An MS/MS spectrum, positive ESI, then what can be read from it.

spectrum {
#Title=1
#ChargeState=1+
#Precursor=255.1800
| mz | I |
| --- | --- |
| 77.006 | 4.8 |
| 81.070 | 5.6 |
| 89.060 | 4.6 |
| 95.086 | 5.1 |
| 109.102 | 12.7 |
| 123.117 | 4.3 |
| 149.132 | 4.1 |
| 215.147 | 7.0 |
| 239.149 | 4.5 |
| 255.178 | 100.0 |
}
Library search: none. Formula: undetermined. Low-mass fragments fit 109.102 C8H13+, 81.070 C6H9+. RT 6.0 min.

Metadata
Source given for the study: environmental samples
Instrument: Q Exactive
Preparation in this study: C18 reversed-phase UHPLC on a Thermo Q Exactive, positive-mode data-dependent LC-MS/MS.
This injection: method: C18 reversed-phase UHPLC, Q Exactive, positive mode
Project: EMP 500 Metabolomics
